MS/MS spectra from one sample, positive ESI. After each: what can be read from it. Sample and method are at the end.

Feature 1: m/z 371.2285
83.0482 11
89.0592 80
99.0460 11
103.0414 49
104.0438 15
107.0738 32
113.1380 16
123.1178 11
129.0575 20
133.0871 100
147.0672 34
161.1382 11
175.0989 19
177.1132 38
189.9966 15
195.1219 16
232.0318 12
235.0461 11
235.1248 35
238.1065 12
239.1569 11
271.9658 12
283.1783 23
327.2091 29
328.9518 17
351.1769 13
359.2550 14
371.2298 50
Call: Tentative composition C16H35O9+. Some main peaks are unassigned, so the spectrum may be mixed. Observed at 1.2 min.

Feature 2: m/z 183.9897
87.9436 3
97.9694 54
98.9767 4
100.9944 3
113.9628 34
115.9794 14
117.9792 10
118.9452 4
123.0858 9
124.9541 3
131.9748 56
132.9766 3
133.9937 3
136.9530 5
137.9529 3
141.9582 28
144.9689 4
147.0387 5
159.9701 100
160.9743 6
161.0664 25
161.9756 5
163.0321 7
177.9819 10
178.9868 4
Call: Reads as inorganic or metal-containing ion. Observed at 1.2 min.

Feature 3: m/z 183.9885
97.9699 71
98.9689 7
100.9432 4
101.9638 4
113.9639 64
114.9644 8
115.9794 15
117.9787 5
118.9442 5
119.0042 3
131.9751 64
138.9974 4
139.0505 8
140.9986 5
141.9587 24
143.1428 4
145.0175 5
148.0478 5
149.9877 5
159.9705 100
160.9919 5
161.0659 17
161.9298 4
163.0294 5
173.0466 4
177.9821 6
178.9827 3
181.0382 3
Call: Reads as inorganic or metal-containing ion. Observed at 1.3 min.

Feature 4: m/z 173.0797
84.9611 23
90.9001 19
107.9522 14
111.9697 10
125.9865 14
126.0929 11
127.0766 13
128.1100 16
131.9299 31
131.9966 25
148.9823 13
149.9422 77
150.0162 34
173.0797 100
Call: No formula scored well. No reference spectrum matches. Observed at 1.3 min.

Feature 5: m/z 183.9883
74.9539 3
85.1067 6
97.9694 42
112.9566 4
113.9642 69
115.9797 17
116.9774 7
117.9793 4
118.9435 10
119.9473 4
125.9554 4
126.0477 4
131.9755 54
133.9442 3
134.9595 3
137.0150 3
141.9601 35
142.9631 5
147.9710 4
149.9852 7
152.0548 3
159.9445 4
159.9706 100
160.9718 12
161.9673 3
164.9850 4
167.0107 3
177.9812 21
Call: Reads as inorganic or metal-containing ion. Observed at 1.3 min.

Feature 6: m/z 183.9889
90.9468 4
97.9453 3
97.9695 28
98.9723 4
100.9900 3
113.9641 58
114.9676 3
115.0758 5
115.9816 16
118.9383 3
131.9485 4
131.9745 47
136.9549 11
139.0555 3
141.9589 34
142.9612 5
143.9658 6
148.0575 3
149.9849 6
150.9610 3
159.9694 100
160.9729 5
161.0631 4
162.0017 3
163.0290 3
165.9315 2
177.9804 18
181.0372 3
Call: Reads as inorganic or metal-containing ion. Observed at 1.3 min.

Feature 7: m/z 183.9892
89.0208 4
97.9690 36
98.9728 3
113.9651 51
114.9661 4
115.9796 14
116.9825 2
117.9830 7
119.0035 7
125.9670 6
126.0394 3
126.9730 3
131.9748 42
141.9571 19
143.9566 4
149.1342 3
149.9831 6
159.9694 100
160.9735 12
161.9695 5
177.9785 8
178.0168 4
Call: Reads as inorganic or metal-containing ion. Observed at 1.3 min.

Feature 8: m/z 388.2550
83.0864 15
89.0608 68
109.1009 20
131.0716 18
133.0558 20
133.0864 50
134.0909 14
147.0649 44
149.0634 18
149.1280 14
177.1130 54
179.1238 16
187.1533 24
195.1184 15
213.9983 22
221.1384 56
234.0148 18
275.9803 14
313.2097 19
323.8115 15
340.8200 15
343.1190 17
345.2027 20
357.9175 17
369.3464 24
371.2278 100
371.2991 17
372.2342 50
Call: Likely Octaethylene glycol, OCCOCCOCCOCCOCCOCCOCCOCCO (C16H34O9, [M+NH4]+). Observed at 1.4 min.

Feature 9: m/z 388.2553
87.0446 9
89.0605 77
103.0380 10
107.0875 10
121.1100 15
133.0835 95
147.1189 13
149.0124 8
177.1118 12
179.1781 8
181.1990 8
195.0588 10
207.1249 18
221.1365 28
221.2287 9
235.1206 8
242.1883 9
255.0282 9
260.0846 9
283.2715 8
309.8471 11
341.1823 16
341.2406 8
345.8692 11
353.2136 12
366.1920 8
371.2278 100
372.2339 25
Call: Likely Octaethylene glycol, OCCOCCOCCOCCOCCOCCOCCOCCO (C16H34O9, [M+NH4]+). Observed at 1.4 min.

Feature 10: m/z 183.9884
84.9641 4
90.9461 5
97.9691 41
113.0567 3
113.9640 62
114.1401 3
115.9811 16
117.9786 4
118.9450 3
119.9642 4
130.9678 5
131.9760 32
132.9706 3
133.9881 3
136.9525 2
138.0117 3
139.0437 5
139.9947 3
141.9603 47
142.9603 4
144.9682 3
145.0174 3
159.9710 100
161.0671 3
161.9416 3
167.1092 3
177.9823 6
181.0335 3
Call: Reads as inorganic or metal-containing ion. Observed at 1.4 min.

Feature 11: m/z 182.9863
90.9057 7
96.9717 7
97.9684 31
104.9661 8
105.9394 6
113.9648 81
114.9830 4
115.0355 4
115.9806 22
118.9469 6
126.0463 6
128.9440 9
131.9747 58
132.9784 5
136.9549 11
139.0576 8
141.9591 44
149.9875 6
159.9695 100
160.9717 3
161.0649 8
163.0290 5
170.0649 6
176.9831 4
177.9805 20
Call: Reads as inorganic or metal-containing ion. Observed at 1.4 min.

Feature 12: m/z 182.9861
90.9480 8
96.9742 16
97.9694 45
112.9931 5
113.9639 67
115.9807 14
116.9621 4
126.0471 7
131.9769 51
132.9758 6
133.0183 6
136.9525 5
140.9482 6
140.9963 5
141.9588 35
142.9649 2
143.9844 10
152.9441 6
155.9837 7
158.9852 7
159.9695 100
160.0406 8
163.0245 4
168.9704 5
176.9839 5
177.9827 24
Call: Reads as inorganic or metal-containing ion. Observed at 1.5 min.

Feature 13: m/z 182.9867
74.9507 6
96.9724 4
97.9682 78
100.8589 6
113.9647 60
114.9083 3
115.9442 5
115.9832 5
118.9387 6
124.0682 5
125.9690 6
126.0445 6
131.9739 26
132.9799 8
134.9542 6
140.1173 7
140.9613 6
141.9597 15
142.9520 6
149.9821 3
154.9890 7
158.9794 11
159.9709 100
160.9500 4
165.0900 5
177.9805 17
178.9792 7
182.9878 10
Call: Reads as inorganic or metal-containing ion. Observed at 1.5 min.

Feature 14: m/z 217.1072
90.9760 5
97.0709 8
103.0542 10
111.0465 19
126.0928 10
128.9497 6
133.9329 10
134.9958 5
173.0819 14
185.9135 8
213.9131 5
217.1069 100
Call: Low-mass fragments fit 126.0928 C7H12NO+. No formula scored well. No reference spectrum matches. Observed at 1.5 min.

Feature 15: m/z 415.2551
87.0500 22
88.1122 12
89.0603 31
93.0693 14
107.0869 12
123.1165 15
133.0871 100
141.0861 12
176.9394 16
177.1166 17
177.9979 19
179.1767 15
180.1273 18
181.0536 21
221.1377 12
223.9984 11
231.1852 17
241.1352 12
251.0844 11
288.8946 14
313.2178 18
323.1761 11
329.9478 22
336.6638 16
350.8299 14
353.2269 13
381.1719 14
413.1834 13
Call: Likely Nonaethylene glycol, OCCOCCOCCOCCOCCOCCOCCOCCOCCO (C18H38O10, [M+H]+). Some main peaks are unassigned, so the spectrum may be mixed. Observed at 1.5 min.

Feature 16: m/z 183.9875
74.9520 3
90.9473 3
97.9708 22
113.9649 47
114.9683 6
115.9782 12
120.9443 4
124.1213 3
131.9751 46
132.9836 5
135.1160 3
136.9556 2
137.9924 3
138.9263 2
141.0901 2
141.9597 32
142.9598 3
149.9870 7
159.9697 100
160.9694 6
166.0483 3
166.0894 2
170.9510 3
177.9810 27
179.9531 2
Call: Reads as inorganic or metal-containing ion. Observed at 1.6 min.

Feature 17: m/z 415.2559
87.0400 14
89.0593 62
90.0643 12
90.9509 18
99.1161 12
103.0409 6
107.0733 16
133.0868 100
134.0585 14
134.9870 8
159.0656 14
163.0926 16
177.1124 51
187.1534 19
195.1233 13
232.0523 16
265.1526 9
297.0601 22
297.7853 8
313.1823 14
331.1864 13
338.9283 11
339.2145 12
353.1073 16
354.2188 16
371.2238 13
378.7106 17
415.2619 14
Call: [M+H]+ of C18H38O10; best candidate, uncertain: Nonaethylene glycol, OCCOCCOCCOCCOCCOCCOCCOCCOCCO. Observed at 1.6 min.

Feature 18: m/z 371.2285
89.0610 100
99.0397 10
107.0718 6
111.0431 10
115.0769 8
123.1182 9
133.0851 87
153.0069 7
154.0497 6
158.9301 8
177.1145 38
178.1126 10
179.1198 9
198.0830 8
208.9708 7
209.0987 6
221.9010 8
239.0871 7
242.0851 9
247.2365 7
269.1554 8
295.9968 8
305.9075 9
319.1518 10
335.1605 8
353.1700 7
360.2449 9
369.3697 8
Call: Tentative composition C16H35O9+. A better scan would help confirm this. Observed at 1.7 min.

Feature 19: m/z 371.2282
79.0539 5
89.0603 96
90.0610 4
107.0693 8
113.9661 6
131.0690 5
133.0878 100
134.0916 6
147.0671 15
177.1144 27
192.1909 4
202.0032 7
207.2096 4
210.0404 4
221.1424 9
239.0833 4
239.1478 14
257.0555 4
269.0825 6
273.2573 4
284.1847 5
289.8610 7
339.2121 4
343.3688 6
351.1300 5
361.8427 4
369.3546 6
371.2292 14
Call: Tentative composition C16H35O9+. A better scan would help confirm this. Some main peaks are unassigned, so the spectrum may be mixed. Observed at 1.7 min.

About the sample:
Species: Homo sapiens
Mass spectrometer: maXis
This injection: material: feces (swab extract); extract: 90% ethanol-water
Title: AMG Veg 500 09222016
Keywords: fecal, American Gut, plant eaters
